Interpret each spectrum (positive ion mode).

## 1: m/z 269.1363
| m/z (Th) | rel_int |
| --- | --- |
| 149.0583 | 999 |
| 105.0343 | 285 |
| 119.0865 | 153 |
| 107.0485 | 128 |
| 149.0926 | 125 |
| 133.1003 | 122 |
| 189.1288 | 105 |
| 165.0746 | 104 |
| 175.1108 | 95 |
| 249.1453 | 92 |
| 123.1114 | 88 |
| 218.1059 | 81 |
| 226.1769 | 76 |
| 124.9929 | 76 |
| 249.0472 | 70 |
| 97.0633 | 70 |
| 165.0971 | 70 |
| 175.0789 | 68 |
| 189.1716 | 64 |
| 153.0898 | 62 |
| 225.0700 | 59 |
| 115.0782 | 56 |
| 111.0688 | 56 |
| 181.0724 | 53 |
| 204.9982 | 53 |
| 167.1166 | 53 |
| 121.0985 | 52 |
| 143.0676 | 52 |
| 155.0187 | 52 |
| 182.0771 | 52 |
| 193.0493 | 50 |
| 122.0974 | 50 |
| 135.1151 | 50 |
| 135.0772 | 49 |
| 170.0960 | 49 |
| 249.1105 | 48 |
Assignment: Ranked ion formulas (unconfirmed): C14H21O5+ (59% of fragment height). Observed at 568 s.

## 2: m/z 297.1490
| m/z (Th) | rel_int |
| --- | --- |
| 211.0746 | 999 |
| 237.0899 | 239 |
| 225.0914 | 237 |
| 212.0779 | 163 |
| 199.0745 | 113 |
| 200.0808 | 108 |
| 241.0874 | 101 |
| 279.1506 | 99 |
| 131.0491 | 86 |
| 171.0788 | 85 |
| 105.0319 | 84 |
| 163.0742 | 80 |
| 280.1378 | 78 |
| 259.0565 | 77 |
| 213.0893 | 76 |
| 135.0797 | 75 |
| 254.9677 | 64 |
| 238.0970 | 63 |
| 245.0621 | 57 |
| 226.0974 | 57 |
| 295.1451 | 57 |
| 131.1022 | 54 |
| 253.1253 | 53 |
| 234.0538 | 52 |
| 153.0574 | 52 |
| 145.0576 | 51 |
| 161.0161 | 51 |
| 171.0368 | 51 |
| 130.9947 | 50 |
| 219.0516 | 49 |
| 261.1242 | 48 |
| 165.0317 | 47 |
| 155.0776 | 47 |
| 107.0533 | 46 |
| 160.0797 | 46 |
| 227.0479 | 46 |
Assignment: Best ion formula, uncertain: C19H21O3+. Observed at 512 s.
Assigned peaks: 253.1253: C17H17O2+ loss of C2H4O; 241.0874: C15H13O3+ loss of C4H8; 237.0899: C16H13O2+ loss of C3H8O; 225.0914: C15H13O2+ loss of C4H8O; 213.0893: C14H13O2+ loss of C5H8O; 211.0746: C14H11O2+ loss of C5H10O; 199.0745: C13H11O2+ loss of C6H10O; 171.0788: C12H11O+; 163.0742: C10H11O2+; 135.0797: C9H11O+; 131.0491: C9H7O+; 105.0319: C7H5O+

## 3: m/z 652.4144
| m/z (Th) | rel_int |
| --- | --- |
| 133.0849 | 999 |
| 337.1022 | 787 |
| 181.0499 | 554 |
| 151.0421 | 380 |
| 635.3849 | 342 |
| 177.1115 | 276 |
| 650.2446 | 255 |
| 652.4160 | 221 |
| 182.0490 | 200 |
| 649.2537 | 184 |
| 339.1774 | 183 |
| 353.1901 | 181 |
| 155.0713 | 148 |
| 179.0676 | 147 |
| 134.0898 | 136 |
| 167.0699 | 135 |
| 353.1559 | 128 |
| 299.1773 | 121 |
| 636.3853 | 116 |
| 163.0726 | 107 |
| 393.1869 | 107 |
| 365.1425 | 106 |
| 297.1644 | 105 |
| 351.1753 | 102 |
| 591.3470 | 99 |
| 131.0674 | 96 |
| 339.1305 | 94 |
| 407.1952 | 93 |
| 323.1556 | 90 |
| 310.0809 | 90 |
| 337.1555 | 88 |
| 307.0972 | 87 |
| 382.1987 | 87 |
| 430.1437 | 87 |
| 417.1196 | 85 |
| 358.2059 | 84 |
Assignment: Best ion formula, uncertain: C28H62NO15+. Observed at 516 s.
Assigned peaks: 652.4160: precursor; 635.3849: C28H59O15+ loss of NH3; 358.2059: C14H32NO9+; 353.1901: C26H25O+; 339.1305: C13H23O10+; 299.1773: C23H23+; 297.1644: C23H21+; 181.0499: C9H9O4+; 177.1115: C8H17O4+; 167.0699: C9H11O3+; 155.0713: C8H11O3+; 133.0849: C6H13O3+

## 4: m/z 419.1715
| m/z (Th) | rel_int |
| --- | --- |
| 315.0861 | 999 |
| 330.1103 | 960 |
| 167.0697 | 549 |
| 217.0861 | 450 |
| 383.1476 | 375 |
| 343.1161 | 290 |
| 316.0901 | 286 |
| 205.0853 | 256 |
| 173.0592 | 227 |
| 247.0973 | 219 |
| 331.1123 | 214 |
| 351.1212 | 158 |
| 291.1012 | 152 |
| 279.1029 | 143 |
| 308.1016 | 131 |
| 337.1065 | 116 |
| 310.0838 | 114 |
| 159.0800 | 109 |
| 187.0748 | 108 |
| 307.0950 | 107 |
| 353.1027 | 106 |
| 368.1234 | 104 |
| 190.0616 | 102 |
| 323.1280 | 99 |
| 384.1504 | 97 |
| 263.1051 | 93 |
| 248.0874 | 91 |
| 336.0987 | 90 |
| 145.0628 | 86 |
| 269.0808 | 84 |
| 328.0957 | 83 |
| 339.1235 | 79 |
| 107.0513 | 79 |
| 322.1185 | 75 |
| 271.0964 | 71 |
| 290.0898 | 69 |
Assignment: Likely syringaresinol, COc1cc(C2OCC3C(c4cc(OC)c(O)c(OC)c4)OCC23)cc(OC)c1O or a close isomer (C22H26O8, [M+H]+). Observed at 525 s.
Possible structures for C22H26O8 [M+H]+ (probability): syringaresinol, COc1cc(C2OCC3C(c4cc(OC)c(O)c(OC)c4)OCC23)cc(OC)c1O 0.41; other 0.59
Assigned peaks: 383.1476: C22H23O6+ loss of 2 H2O; 353.1027: C20H17O6+ loss of C2H10O2; 351.1212: C21H19O5+ loss of CH8O3; 343.1161: C19H19O6+ loss of C3H8O2; 339.1235: C20H19O5+ loss of C2H8O3; 337.1065: C20H17O5+ loss of C2H10O3; 323.1280: C20H19O4+ loss of C2H8O4; 315.0861: C17H15O6+; 307.0950: C19H15O4+; 291.1012: C19H15O3+; 271.0964: C16H15O4+; 269.0808: C16H13O4+; 247.0973: C14H15O4+; 217.0861: C13H13O3+; 205.0853: C12H13O3+; 187.0748: C12H11O2+; 173.0592: C11H9O2+; 167.0697: C9H11O3+; 159.0800: C11H11O+

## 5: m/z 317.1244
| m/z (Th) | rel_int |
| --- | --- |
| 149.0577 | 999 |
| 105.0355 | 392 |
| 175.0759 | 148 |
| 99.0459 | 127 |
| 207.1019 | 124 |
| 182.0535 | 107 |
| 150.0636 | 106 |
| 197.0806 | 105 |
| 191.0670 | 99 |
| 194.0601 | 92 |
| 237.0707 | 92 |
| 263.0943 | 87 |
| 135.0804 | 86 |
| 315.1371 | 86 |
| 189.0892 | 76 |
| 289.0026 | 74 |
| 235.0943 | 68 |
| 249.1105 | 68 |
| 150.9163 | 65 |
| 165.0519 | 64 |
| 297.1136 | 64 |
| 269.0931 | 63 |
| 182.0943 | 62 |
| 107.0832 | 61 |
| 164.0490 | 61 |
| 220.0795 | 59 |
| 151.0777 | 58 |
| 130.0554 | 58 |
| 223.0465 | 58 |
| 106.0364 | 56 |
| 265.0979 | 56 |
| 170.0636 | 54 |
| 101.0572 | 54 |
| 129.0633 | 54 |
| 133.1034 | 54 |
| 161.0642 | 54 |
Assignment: By mass alone: 99.0459 C5H7O2+. Observed at 499 s.

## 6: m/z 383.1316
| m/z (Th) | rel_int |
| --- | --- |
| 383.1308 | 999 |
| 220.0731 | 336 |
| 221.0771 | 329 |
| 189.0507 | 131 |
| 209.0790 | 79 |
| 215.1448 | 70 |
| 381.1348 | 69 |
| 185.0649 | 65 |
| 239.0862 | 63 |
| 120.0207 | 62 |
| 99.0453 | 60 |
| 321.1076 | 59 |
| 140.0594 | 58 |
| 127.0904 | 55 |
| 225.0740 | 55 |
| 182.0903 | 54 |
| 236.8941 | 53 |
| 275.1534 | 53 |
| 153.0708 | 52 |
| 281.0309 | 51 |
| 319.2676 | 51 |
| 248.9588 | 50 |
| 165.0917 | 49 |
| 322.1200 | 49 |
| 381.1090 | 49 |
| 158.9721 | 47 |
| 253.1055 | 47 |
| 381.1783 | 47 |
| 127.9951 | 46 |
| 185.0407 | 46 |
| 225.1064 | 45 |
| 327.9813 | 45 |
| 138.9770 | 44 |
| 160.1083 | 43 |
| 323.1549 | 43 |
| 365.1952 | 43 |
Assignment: Best ion formula, uncertain: C16H24NaO9+. Observed at 486 s.
Assigned peaks: 383.1308: precursor; 239.0862: C10H16NaO5+; 221.0771: C10H14NaO4+; 189.0507: C9H10NaO3+; 185.0649: C5H13O7+; 165.0917: C10H13O2+; 153.0708: C12H9+; 99.0453: C5H7O2+

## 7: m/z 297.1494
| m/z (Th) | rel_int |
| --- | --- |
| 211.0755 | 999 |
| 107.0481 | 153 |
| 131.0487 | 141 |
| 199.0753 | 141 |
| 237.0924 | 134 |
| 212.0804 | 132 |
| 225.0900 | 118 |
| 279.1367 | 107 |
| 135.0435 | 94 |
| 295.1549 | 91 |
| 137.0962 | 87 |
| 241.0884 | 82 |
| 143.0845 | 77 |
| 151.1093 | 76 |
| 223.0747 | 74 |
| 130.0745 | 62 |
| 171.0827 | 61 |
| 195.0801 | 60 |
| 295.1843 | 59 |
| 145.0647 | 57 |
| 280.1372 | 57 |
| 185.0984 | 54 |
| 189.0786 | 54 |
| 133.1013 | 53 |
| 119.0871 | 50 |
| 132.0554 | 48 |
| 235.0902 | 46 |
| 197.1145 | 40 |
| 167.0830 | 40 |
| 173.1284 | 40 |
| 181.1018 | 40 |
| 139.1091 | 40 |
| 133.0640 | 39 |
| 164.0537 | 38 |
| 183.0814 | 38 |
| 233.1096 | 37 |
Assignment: Best ion formula, uncertain: C19H21O3+. Observed at 557 s.
Assigned peaks: 279.1367: C19H19O2+ loss of H2O; 241.0884: C15H13O3+ loss of C4H8; 237.0924: C16H13O2+ loss of C3H8O; 225.0900: C15H13O2+ loss of C4H8O; 223.0747: C15H11O2+ loss of C4H10O; 211.0755: C14H11O2+ loss of C5H10O; 199.0753: C13H11O2+ loss of C6H10O; 195.0801: C14H11O+; 145.0647: C10H9O+; 143.0845: C11H11+; 137.0962: C9H13O+; 135.0435: C8H7O2+; 133.1013: C10H13+; 131.0487: C9H7O+; 119.0871: C9H11+; 107.0481: C7H7O+

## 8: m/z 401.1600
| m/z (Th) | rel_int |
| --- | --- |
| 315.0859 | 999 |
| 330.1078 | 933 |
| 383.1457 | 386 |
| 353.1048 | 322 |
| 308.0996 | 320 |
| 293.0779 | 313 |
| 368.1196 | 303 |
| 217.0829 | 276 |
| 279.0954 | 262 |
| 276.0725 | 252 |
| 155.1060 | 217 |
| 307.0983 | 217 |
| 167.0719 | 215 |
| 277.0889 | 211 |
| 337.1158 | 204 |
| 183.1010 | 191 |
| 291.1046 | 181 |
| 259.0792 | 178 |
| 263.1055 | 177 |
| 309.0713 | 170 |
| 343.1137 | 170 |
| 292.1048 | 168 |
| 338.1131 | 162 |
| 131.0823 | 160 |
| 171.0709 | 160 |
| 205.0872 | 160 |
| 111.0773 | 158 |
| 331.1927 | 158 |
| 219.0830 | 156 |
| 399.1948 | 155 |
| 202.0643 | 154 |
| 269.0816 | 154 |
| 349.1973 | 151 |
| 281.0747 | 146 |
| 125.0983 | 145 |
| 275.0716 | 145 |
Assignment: Best ion formula, uncertain: C22H25O7+. Observed at 565 s.
Assigned peaks: 383.1457: C22H23O6+ loss of H2O; 353.1048: C20H17O6+ loss of C2H8O; 343.1137: C19H19O6+ loss of C3H6O; 315.0859: C17H15O6+ loss of C5H10O; 307.0983: C19H15O4+ loss of C3H10O3; 291.1046: C19H15O3+; 269.0816: C16H13O4+; 263.1055: C18H15O2+; 259.0792: C11H15O7+; 219.0830: C16H11O+; 205.0872: C12H13O3+; 183.1010: C10H15O3+; 167.0719: C9H11O3+; 155.1060: C9H15O2+

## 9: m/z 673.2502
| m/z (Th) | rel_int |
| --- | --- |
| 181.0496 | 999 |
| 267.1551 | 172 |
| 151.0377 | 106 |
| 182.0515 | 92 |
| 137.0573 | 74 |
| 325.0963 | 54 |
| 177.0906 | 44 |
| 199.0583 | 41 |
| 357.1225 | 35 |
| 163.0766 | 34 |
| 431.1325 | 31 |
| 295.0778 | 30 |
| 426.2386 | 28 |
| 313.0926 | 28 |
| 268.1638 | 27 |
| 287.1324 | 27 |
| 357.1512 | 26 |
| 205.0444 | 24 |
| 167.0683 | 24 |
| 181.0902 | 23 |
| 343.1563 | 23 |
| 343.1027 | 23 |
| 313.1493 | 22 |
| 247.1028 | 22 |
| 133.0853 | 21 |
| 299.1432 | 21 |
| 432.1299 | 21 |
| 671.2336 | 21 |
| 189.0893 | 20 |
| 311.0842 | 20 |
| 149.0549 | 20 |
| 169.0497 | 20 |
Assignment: C34H41O14+; most likely C34H40O14 as [M+H]+. No structure assigned. Observed at 541 s.
Assigned peaks: 199.0583: C9H11O5+; 181.0496: C9H9O4+; 177.0906: C11H13O2+; 151.0377: C8H7O3+

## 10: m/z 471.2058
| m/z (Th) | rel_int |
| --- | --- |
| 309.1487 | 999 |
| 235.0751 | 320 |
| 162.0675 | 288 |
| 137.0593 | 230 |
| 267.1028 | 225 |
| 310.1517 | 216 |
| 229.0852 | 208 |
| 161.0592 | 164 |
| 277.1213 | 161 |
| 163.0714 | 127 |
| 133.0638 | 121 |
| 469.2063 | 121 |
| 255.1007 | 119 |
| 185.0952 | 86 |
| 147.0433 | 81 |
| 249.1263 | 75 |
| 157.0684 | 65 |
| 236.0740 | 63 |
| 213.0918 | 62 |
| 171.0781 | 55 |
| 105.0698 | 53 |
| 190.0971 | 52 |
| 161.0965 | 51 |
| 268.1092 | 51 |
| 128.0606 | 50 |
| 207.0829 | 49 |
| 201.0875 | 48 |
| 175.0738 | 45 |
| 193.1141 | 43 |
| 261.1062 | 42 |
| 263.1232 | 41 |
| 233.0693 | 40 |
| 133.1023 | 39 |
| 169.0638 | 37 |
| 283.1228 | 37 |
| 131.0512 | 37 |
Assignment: Best ion formula, uncertain: C26H31O8+. Observed at 567 s.
Assigned peaks: 309.1487: C20H21O3+; 277.1213: C19H17O2+; 267.1028: C17H15O3+; 255.1007: C16H15O3+; 249.1263: C18H17O+; 235.0751: C16H11O2+; 229.0852: C14H13O3+; 213.0918: C14H13O2+; 207.0829: C15H11O+; 185.0952: C13H13O+; 175.0738: C11H11O2+; 161.0965: C11H13O+; 161.0592: C10H9O2+; 147.0433: C9H7O2+; 137.0593: C8H9O2+; 133.0638: C9H9O+; 105.0698: C8H9+

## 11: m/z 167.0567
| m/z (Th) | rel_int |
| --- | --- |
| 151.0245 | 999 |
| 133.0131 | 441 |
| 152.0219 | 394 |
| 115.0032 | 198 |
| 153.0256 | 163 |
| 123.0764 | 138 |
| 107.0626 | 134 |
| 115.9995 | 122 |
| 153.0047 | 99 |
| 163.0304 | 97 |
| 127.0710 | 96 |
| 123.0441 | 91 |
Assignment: Best ion formula, uncertain: C5H11O6+. This scan alone may not settle the call. Observed at 469 s.
Assigned peaks: 151.0245: C4H7O6+ loss of CH4; 133.0131: C4H5O5+ loss of CH6O; 115.0032: C4H3O4+ loss of CH8O2

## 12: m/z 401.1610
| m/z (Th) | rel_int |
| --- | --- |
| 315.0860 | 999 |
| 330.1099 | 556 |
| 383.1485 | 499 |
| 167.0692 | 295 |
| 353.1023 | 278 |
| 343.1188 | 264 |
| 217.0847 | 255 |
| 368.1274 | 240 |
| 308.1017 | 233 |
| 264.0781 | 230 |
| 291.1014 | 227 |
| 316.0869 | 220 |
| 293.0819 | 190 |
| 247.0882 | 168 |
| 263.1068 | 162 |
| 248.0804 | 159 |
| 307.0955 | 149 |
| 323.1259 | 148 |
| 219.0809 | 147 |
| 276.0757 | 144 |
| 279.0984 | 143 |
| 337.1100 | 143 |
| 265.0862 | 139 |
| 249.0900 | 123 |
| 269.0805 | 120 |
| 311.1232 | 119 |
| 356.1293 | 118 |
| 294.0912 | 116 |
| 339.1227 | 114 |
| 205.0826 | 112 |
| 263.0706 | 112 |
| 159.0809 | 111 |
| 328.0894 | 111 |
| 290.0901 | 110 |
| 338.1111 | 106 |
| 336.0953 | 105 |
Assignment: Likely syringaresinol, COc1cc(C2OCC3C(c4cc(OC)c(O)c(OC)c4)OCC23)cc(OC)c1O or a close isomer (C22H26O8, [M+H-H2O]+). Observed at 524 s.
Possible structures for C22H26O8 [M+H-H2O]+ (probability): syringaresinol, COc1cc(C2OCC3C(c4cc(OC)c(O)c(OC)c4)OCC23)cc(OC)c1O 0.26; other 0.74
Assigned peaks: 383.1485: C22H23O6+ loss of H2O; 353.1023: C20H17O6+ loss of C2H8O; 343.1188: C19H19O6+ loss of C3H6O; 339.1227: C20H19O5+ loss of C2H6O2; 337.1100: C20H17O5+ loss of C2H8O2; 323.1259: C20H19O4+ loss of C2H6O3; 315.0860: C17H15O6+ loss of C5H10O; 307.0955: C19H15O4+ loss of C3H10O3; 291.1014: C19H15O3+; 279.0984: C18H15O3+; 269.0805: C16H13O4+; 265.0862: C17H13O3+; 263.1068: C18H15O2+; 249.0900: C17H13O2+; 219.0809: C16H11O+; 217.0847: C13H13O3+; 167.0692: C9H11O3+; 159.0809: C11H11O+

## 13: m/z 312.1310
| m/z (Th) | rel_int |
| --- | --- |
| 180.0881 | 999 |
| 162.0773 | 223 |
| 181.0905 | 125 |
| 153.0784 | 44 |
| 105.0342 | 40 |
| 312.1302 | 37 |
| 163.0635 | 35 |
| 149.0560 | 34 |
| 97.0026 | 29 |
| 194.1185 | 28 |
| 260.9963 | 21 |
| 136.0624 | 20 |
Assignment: [M+H]+ of C12H17N5O5; best candidate, uncertain: OCCNc1ncnc2c1ncn2C1OC(CO)C(O)C1O. Class: Purine nucleosides. Observed at 470 s.
Possible structures for C12H17N5O5 [M+H]+ (probability): OCCNc1ncnc2c1ncn2C1OC(CO)C(O)C1O 0.63; other 0.37
Assigned peaks: 312.1302: precursor; 180.0881: C7H10N5O+; 105.0342: C7H5O+

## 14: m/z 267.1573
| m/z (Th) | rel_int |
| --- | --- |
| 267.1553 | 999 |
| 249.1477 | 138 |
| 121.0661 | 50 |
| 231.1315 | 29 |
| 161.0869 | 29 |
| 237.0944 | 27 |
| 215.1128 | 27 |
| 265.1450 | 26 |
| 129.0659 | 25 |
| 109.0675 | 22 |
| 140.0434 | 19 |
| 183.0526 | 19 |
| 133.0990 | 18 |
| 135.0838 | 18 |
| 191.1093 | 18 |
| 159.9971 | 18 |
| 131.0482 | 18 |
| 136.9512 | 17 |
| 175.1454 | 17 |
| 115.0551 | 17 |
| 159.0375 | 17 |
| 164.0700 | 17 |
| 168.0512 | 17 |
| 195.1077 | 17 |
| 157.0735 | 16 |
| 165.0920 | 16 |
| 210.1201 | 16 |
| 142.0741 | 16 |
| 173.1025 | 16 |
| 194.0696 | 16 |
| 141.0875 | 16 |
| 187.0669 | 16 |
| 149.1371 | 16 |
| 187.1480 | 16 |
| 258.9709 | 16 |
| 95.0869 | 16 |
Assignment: Mass differences fit H2O to 249.1477. By mass alone: 95.0869 C7H11+. Observed at 537 s.

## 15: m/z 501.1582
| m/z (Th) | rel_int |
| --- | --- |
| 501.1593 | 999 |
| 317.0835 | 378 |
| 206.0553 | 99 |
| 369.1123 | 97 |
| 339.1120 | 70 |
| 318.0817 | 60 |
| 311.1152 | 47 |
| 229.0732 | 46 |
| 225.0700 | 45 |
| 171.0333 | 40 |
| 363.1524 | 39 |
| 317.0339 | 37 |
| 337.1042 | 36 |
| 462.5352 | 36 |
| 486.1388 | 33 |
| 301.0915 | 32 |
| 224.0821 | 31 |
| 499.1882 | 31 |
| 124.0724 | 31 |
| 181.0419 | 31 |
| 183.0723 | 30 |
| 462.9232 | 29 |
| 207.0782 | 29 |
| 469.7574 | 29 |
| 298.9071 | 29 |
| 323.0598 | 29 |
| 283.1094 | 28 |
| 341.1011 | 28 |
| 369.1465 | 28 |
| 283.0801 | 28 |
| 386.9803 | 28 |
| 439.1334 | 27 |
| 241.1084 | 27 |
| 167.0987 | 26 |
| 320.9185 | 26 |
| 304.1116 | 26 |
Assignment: Best ion formula, uncertain: C20H30NaO13+. Observed at 475 s.
Assigned peaks: 501.1593: precursor; 369.1123: C15H22NaO9+; 363.1524: C12H27O12+; 311.1152: C15H19O7+; 241.1084: C12H17O5+; 229.0732: C10H13O6+

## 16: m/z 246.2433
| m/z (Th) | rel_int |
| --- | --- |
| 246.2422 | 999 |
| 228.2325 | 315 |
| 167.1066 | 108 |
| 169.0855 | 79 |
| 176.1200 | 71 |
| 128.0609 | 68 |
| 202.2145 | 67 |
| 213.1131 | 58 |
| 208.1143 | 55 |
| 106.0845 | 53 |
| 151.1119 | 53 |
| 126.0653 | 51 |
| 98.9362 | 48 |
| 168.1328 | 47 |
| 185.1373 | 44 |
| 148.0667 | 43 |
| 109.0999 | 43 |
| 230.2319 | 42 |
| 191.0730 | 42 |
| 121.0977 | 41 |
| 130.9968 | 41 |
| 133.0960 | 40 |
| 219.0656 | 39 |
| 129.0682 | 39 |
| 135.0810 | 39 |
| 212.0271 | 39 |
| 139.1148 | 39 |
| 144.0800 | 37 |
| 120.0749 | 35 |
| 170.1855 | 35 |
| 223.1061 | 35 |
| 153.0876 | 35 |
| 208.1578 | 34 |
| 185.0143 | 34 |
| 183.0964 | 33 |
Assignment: Best ion formula, uncertain: C14H32NO2+. Observed at 539 s.

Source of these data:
Species named by the depositors: Colostethus panamansis
MS platform: maXis
Extract: ethyl acetate
Medium: R2A broth
Setting: ventral skin
Study: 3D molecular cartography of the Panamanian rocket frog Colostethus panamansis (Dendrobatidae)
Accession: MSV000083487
